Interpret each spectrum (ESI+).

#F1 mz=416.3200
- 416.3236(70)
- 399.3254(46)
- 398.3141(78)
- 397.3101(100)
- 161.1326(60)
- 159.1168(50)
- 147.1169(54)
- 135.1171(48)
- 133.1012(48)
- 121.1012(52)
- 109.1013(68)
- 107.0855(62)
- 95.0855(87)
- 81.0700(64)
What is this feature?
Fragments with one fitting formula: 161.1326 C12H17+, 159.1168 C12H15+, 147.1169 C11H15+, 121.1012 C9H13+, 109.1013 C8H13+, 107.0855 C8H11+, 95.0855 C7H11+, 81.0700 C6H9+. Elutes at 4.5 min.

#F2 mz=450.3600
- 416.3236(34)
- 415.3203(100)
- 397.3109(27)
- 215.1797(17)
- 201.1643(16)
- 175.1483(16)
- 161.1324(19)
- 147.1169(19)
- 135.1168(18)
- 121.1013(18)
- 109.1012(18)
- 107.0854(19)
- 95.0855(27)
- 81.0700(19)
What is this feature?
Assigned ions: 415.3203 C27H43O3+, 397.3109 C27H41O2+, 95.0855 C7H11+. Ion C27H48NO4+, likely [M+NH4]+ of C27H44O4; structure open. Elutes at 4.5 min.

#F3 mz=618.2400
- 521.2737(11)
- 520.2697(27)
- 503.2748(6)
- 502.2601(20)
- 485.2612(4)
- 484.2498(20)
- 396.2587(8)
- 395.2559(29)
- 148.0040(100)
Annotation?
Tentatively 3-Sulfocholyltaurine, CC(CCC(=O)NCCS(=O)(=O)O)C1CCC2C3C(O)CC4CC(OS(=O)(=O)O)CCC4(C)C3CC(O)C12C or a related isomer (C26H45NO10S2, [M+Na]+). Likely class: Steroids and steroid derivatives. Elutes at 4.2 min.
Structure candidates for C26H45NO10S2 [M+Na]+, most likely first: 3-Sulfocholyltaurine, CC(CCC(=O)NCCS(=O)(=O)O)C1CCC2C3C(O)CC4CC(OS(=O)(=O)O)CCC4(C)C3CC(O)C12C (0.14); CC(CCC(=O)NCCS(=O)(=O)O)C1CCC2C3C(OS(=O)(=O)O)CC4CC(O)CCC4(C)C3CC(O)C12C (0.09); CC(CCC(=O)NCCS(=O)(=O)O)C1CCC2C3C(OS(=O)(=O)O)C(O)C4CC(O)CCC4(C)C3CCC12C (0.07); other (0.70)

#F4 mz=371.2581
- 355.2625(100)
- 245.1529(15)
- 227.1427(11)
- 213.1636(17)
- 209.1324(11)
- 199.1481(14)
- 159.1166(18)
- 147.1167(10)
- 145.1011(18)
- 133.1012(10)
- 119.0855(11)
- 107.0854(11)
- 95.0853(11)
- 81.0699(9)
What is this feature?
Main product ions: 245.1529 C16H21O2+, 213.1636 C16H21+, 199.1481 C15H19+, 159.1166 C12H15+, 145.1011 C11H13+, 107.0854 C8H11+. Composition C24H35O3+; not identified further. Elutes at 4.4 min.

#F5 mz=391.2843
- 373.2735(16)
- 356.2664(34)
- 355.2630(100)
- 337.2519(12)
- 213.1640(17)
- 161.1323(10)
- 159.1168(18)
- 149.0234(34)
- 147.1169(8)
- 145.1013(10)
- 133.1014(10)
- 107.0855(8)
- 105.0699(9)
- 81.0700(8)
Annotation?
Losses from the precursor: H2O to 373.2735, 2 H2O to 355.2630, 3 H2O to 337.2519. Main product ions: 355.2630 C24H35O2+, 213.1640 C16H21+, 159.1168 C12H15+, 149.0234 C8H5O3+. Likely cholic acid, CC(CCC(=O)O)C1CCC2C3C(O)CC4CC(O)CCC4(C)C3CC(O)C12C or a close isomer (C24H40O5, [M+H-H2O]+). Elutes at 4.4 min.
Structure candidates, most likely first: cholic acid, CC(CCC(=O)O)C1CCC2C3C(O)CC4CC(O)CCC4(C)C3CC(O)C12C as [M+H-H2O]+ (0.35); CC(CCC(=O)O)C1CCC2C3CCC4CC(O)CCC4(C)C34OC4CC12C as [M+H]+ (0.04); 3beta-Hydroxy-11-oxo-5beta-cholan-24-oic Acid, CC(CCC(=O)O)C1CCC2C3CCC4CC(O)CCC4(C)C3C(=O)CC12C as [M+H]+ (0.04); CC(CCC(=O)O)C1CCC2C3C(O)CC4CC(O)CCC4(C)C3C(O)CC12C as [M+H-H2O]+ (0.04); 3alpha,12alpha,15alpha-Trihydroxy-5beta-cholan-24-oic Acid, CC(CCC(=O)O)C1CC(O)C2C3CCC4CC(O)CCC4(C)C3CC(O)C12C as [M+H-H2O]+ (0.04); other (0.49)

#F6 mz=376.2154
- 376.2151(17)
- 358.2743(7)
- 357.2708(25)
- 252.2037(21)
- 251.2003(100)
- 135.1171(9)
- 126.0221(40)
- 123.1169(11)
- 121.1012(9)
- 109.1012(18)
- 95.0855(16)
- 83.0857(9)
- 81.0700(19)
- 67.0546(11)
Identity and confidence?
Assigned ions: 251.2003 C16H27O2+, 126.0221 C2H8NO3S+, 81.0700 C6H9+. Tentatively the lipid FA 16:2;O amide of taurine (C18H33NO5S, [M+H]+). Elutes at 4.4 min.

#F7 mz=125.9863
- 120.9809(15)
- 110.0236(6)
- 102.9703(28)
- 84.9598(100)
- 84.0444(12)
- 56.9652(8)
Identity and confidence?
Likely calcium adduct ion: CaC3H4NO2+. Elutes at 4.5 min.

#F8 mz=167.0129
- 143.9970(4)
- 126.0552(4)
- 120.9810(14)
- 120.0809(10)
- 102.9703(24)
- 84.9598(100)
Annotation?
Likely inorganic or metal-containing ion. Elutes at 4.5 min.

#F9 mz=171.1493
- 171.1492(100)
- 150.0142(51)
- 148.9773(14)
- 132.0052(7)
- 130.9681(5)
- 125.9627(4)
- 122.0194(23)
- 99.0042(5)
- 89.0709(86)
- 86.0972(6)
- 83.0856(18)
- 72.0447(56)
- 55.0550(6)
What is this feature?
Fragments: 89.0709 C3H9N2O+, 86.0972 C5H12N+, 83.0856 C6H11+, 72.0447 C3H6NO+. Tentatively 3-Cyclohexyl-1,1-dimethylurea, CN(C)C(=O)NC1CCCCC1 (C9H18N2O, [M+H]+). Elutes at 4.4 min.
Structure candidates for C9H18N2O [M+H]+, most likely first: 3-Cyclohexyl-1,1-dimethylurea, CN(C)C(=O)NC1CCCCC1 (0.62); other (0.38)

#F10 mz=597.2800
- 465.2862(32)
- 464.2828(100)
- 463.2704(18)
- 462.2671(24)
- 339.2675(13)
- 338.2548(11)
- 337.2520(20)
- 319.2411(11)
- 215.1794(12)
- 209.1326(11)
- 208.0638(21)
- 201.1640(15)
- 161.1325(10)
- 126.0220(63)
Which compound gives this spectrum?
Fragments with one fitting formula: 161.1325 C12H17+. Elutes at 4.5 min.

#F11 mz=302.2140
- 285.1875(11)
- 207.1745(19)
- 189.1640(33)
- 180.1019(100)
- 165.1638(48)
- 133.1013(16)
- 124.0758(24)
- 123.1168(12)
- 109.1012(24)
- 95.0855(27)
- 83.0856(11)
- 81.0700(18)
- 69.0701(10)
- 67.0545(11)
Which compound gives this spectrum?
Losses from the precursor: NH3 to 285.1875. Tentative composition C16H32NO2S+. This scan alone may not settle the call. Elutes at 4.5 min.

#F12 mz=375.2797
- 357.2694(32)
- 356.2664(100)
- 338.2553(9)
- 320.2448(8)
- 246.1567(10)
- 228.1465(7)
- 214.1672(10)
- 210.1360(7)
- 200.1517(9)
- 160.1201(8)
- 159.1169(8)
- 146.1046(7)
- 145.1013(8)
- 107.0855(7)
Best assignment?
Fragments with one fitting formula: 159.1169 C12H15+, 145.1013 C11H13+, 107.0855 C8H11+. Elutes at 4.4 min.

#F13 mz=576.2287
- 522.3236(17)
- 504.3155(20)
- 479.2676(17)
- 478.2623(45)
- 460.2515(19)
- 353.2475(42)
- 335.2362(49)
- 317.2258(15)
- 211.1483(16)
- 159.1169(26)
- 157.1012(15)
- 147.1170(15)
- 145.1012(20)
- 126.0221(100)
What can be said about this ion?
Assigned ions: 478.2623 C26H40NO5S+, 335.2362 C24H31O+, 126.0221 C2H8NO3S+. Tentative composition C26H42NO9S2+. Likely class: Steroids and steroid derivatives. Elutes at 4.2 min.

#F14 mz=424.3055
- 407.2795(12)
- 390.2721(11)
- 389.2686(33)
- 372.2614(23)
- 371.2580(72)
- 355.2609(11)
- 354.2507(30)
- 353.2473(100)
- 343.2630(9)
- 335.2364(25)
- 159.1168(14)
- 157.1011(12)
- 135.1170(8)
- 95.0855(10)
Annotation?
Losses from the precursor: NH3 to 407.2795, H2O + NH3 to 389.2686. Assigned ions: 389.2686 C24H37O4+, 371.2580 C24H35O3+, 353.2473 C24H33O2+. Likely CC(CCC(=O)O)C1CCC2C3C(=O)C(O)C4CC(O)CCC4(C)C3CCC12C or a close isomer (C24H38O5, [M+NH4]+). Elutes at 4.2 min.
Structure candidates for C24H38O5 [M+NH4]+, most likely first: CC(CCC(=O)O)C1CCC2C3C(=O)C(O)C4CC(O)CCC4(C)C3CCC12C (0.14); other (0.86)

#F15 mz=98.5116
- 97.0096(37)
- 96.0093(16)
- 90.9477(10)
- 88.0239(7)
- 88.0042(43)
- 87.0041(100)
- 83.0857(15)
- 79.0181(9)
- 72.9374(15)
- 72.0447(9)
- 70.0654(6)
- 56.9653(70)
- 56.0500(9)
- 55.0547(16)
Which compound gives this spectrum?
Not annotated. Elutes at 4.4 min.

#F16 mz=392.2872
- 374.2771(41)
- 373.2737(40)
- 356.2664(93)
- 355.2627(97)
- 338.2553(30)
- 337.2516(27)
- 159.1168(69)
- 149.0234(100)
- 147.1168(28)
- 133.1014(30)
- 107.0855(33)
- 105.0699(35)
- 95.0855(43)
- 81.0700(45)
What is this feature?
Losses from the precursor: H2O to 374.2771, 2 H2O to 356.2664, 3 H2O to 338.2553. Ion C24H39O4+, likely [M+H]+ of C24H38O4; structure open. What was isolated is the M+1 isotope of that ion. Elutes at 4.3 min.

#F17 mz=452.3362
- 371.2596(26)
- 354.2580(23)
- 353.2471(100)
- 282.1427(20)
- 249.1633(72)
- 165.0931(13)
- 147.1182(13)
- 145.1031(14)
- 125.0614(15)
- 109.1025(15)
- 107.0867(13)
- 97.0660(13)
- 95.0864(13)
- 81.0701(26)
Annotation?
Composition C26H46NO5+; not identified further. This scan alone may not settle the call. Elutes at 4.3 min.

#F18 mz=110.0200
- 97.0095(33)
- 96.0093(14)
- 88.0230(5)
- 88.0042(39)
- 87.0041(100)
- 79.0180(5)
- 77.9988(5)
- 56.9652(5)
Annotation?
Likely magnesium adduct ion: MgC2H4N3O+. Elutes at 4.4 min.

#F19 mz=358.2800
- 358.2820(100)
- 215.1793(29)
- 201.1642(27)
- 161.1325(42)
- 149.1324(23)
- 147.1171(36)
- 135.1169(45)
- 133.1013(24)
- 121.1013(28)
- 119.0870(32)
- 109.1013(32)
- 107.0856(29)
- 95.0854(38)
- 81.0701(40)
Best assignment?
Fragments with one fitting formula: 147.1171 C11H15+, 135.1169 C10H15+, 133.1013 C10H13+, 121.1013 C9H13+, 109.1013 C8H13+, 107.0856 C8H11+, 95.0854 C7H11+, 81.0701 C6H9+. Elutes at 4.5 min.

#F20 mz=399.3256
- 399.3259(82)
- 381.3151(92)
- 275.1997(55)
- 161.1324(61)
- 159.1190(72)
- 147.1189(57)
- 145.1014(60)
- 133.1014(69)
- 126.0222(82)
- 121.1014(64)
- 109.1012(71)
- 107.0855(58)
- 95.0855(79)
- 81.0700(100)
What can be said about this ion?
Losses from the precursor: H2O to 381.3151. Composition C27H43O2+; not identified further. This scan alone may not settle the call. Elutes at 4.5 min.
Structure candidates, most likely first: 24-keto-25dehydrocholesterol, C=C(C)C(=O)CCC(C)C1CCC2C3CC=C4CC(O)CCC4(C)C3CCC12C as [M+H]+ (0.06); Secalciferol, C=C1CCC(O)CC1=CC=C1CCCC2(C)C1CCC2C(C)CCC(O)C(C)(C)O as [M+H-H2O]+ (0.05); 7alpha,25,27-trihydroxycholesterol, CC(CCCC(C)(O)CO)C1CCC2C3C(O)C=C4CC(O)CCC4(C)C3CCC12C as [M+H-2H2O]+ (0.05); CC(CCCC(C)C(O)(O)O)C1CCC2C3CC=C4CC(O)CCC4(C)C3CCC12C as [M+H-2H2O]+ (0.03); other (0.81)

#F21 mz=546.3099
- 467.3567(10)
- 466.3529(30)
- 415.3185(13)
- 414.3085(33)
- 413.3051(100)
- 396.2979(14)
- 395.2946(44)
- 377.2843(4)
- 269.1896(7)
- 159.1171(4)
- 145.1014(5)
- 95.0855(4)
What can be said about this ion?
Losses from the precursor: SO3 to 466.3529. Tentative composition C27H48NO8S+. This scan alone may not settle the call. Elutes at 4.5 min.

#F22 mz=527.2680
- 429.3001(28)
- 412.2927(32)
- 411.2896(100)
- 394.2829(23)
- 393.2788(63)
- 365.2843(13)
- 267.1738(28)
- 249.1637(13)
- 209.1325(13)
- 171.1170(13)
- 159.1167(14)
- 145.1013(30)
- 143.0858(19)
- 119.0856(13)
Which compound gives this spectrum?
Fragments: 429.3001 C27H41O4+, 267.1738 C19H23O+, 145.1013 C11H13+, 143.0858 C11H11+. Ion C27H43O8S+, likely [M+H]+ of C27H42O8S; structure open. Elutes at 4.3 min.

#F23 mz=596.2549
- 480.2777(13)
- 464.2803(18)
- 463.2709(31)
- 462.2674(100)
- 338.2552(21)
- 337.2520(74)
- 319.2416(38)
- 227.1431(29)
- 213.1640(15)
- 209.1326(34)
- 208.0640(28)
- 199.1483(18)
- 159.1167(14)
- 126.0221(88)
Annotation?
Fragment formulas: 462.2674 C22H40NO9+, 337.2520 C24H33O+, 319.2416 C24H31+, 126.0221 C2H8NO3S+. Tentatively 3-Sulfocholyltaurine, CC(CCC(=O)NCCS(=O)(=O)O)C1CCC2C3C(O)CC4CC(OS(=O)(=O)O)CCC4(C)C3CC(O)C12C or a related isomer (C26H45NO10S2, [M+H]+). Likely class: Steroids and steroid derivatives. Elutes at 4.3 min.
Structure candidates for C26H45NO10S2 [M+H]+, most likely first: 3-Sulfocholyltaurine, CC(CCC(=O)NCCS(=O)(=O)O)C1CCC2C3C(O)CC4CC(OS(=O)(=O)O)CCC4(C)C3CC(O)C12C (0.40); CC(CCC(=O)NCCS(=O)(=O)O)C1CCC2C3C(OS(=O)(=O)O)CC4CC(O)CCC4(C)C3CC(O)C12C (0.13); CC(CCC(=O)NCCS(=O)(=O)O)C1CCC2C3C(OS(=O)(=O)O)C(O)C4CC(O)CCC4(C)C3CCC12C (0.06); other (0.41)

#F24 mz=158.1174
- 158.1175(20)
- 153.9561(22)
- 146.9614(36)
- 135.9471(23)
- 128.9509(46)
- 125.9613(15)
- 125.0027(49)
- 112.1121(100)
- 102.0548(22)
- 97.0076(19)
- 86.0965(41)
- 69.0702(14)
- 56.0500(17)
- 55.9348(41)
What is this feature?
Losses from the precursor: CH2O2 to 112.1121, C4H8 to 102.0548. Peaks explained: 112.1121 C7H14N+, 102.0548 C4H8NO2+, 86.0965 C5H12N+. Ion C8H16NO2+, likely [M+H]+ of C8H15NO2; structure open. Some main peaks are unassigned, so the spectrum may be mixed. Elutes at 4.5 min.

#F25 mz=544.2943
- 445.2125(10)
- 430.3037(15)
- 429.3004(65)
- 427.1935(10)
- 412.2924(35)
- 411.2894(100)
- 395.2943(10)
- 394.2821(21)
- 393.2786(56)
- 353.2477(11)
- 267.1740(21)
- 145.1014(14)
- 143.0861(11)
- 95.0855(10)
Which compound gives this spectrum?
Peaks explained: 353.2477 C24H33O2+, 267.1740 C19H23O+, 145.1014 C11H13+. Composition C27H46NO8S+; not identified further. Elutes at 4.3 min.

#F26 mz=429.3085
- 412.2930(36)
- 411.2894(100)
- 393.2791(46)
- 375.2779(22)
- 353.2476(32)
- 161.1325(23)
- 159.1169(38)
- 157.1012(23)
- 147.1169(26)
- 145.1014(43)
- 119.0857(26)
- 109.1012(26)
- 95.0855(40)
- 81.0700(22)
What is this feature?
Losses from the precursor: 3 H2O to 375.2779. Tentative composition C21H41N4O5+. The call may need more than this one scan. Elutes at 4.3 min.

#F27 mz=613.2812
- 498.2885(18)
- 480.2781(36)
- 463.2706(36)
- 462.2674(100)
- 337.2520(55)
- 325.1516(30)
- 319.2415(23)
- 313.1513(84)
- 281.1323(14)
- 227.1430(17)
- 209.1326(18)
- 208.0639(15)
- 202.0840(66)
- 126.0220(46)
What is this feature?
Main product ions: 462.2674 C22H40NO9+, 126.0220 C2H8NO3S+. Tentatively 3-Sulfocholyltaurine, CC(CCC(=O)NCCS(=O)(=O)O)C1CCC2C3C(O)CC4CC(OS(=O)(=O)O)CCC4(C)C3CC(O)C12C or a related isomer (C26H45NO10S2, [M+NH4]+). Elutes at 4.5 min.
Structure candidates for C26H45NO10S2 [M+NH4]+, most likely first: 3-Sulfocholyltaurine, CC(CCC(=O)NCCS(=O)(=O)O)C1CCC2C3C(O)CC4CC(OS(=O)(=O)O)CCC4(C)C3CC(O)C12C (0.16); CC(CCC(=O)NCCS(=O)(=O)O)C1CCC2C3C(OS(=O)(=O)O)CC4CC(O)CCC4(C)C3CC(O)C12C (0.04); other (0.80)

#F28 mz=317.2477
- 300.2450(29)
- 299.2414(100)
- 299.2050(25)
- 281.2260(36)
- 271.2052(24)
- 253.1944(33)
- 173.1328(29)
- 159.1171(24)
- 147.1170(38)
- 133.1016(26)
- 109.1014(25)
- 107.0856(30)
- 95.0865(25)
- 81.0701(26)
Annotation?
Losses from the precursor: 2 H2O to 281.2260, C2H6O to 271.2052. Fragment formulas: 281.2260 C21H29+, 147.1170 C11H15+. Ion C21H33O2+, likely [M+H]+ of C21H32O2; structure open. Elutes at 4.3 min.
Structure candidates for C21H32O2 [M+H]+, most likely first: 5beta-pregnan-3,20-dione, CC(=O)C1CCC2C3CCC4CC(=O)CCC4(C)C3CCC12C (0.40); CC12CCC(O)CC1=CCC1C2CCC2(C)C1CCC21CCO1 (0.13); other (0.47)

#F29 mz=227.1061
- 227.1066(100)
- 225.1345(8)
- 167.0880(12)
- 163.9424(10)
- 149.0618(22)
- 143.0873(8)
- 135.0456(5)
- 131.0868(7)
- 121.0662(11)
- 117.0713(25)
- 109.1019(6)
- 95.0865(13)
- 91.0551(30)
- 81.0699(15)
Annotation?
Composition C15H15O2+; not identified further. This scan alone may not settle the call. Elutes at 4.5 min.

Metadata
Organism: Mus musculus
Acquired on: Q Exactive
Preparation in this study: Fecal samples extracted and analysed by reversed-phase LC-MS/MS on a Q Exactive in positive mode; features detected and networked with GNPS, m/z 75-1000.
Sample: method: RPLC positive mode Q Exactive; material: feces; time: age 11 weeks; treatment: air (control); health: healthy; genotype: Ldlr knockout; medium: high-fat diet
Project: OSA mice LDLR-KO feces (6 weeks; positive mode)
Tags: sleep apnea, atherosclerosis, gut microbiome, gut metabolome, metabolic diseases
